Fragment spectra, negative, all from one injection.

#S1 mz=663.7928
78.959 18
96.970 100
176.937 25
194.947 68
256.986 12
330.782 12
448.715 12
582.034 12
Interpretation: Reads as inorganic or metal-containing ion.

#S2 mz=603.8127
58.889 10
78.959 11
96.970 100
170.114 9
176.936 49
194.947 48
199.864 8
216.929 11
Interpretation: Reads as inorganic or metal-containing ion.

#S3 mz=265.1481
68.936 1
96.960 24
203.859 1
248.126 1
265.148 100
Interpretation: Ion formula probably C12H25O4S-.
Possible structures for C12H26O4S [M-H]- (probability): 0.30 Dodecyl sulfate, CCCCCCCCCCCCOS(=O)(=O)O | 0.70 not listed
Peaks: 96.960 HO4S- | 265.148 precursor

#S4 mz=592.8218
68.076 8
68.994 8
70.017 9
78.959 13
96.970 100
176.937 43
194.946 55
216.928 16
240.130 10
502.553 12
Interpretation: Reads as inorganic or metal-containing ion.

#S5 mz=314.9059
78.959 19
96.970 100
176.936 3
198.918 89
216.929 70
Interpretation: Reads as inorganic or metal-containing ion.

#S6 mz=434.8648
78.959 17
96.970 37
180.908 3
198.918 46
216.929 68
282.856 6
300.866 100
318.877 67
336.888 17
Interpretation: Reads as inorganic or metal-containing ion.

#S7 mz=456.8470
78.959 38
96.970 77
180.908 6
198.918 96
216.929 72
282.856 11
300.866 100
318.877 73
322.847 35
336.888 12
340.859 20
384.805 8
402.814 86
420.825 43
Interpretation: Reads as inorganic or metal-containing ion.

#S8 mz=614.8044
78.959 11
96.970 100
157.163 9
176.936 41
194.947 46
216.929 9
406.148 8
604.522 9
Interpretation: Reads as inorganic or metal-containing ion.

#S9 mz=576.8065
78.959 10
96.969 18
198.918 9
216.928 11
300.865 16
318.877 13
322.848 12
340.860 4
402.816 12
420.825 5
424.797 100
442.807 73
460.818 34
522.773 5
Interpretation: Reads as inorganic or metal-containing ion.

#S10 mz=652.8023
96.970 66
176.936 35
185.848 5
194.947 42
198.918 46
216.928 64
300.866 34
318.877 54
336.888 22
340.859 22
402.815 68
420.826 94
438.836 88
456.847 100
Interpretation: Reads as inorganic or metal-containing ion.

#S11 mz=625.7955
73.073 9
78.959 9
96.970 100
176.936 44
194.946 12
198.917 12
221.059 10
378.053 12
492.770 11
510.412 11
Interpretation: Reads as inorganic or metal-containing ion.

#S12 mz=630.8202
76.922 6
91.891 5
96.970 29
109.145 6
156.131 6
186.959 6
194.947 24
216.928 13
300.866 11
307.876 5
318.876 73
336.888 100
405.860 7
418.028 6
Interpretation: Reads as inorganic or metal-containing ion.

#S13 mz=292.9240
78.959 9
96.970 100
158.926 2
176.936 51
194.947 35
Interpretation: Reads as inorganic or metal-containing ion.

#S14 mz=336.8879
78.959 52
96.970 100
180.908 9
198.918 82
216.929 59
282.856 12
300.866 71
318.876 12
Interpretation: Reads as inorganic or metal-containing ion.

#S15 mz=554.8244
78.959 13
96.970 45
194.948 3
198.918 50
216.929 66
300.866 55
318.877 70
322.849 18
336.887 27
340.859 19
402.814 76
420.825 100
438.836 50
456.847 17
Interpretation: Reads as inorganic or metal-containing ion.

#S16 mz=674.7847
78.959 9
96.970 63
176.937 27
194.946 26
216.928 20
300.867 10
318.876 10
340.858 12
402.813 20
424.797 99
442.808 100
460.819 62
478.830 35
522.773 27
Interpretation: Reads as inorganic or metal-containing ion.

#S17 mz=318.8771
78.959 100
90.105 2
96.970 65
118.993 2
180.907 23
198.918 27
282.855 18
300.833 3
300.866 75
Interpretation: Reads as inorganic or metal-containing ion.

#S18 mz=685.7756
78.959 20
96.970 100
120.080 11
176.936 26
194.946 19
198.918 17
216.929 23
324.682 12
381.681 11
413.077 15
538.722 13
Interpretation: Reads as inorganic or metal-containing ion.

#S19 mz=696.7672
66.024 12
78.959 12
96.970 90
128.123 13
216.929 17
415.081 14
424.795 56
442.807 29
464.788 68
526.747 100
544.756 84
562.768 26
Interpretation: Reads as inorganic or metal-containing ion.

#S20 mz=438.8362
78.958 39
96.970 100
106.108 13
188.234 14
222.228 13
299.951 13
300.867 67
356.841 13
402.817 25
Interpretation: Reads as inorganic or metal-containing ion.

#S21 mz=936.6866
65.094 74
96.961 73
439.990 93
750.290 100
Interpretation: Ion formula probably C50H98NO12S-. Much of the strong signal is not assigned to this ion.

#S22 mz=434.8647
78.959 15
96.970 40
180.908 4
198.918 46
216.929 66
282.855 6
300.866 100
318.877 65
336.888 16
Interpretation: Reads as inorganic or metal-containing ion.

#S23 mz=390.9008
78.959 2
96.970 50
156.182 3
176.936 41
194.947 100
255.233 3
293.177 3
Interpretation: Reads as inorganic or metal-containing ion.

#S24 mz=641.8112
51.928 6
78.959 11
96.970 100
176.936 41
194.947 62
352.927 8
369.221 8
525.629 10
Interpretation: Reads as inorganic or metal-containing ion.

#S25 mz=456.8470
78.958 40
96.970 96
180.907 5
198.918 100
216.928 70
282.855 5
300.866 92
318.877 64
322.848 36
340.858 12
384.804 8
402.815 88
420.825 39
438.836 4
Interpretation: Reads as inorganic or metal-containing ion.

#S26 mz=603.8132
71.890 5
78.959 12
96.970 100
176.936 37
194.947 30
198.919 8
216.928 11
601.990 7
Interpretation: Reads as inorganic or metal-containing ion.

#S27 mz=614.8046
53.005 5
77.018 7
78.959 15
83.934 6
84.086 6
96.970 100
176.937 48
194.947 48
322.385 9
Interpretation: Reads as inorganic or metal-containing ion.

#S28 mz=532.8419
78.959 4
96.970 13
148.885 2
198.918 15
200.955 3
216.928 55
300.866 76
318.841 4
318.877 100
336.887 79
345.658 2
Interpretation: Reads as inorganic or metal-containing ion.

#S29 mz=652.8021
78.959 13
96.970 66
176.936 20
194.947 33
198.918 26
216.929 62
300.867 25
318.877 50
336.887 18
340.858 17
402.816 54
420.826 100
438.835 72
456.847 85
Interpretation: Reads as inorganic or metal-containing ion.

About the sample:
Species: Homo sapiens
MS platform: Thermo Q Exactive Orbitrap
Preparation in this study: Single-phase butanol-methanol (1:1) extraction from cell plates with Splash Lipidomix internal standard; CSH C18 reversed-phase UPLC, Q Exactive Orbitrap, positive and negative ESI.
Extract: butanol-methanol (1:1)
Material: LNCaP AI cells
Strain: LNCaP AI
Method: negative polarity, reversed-phase C18
Run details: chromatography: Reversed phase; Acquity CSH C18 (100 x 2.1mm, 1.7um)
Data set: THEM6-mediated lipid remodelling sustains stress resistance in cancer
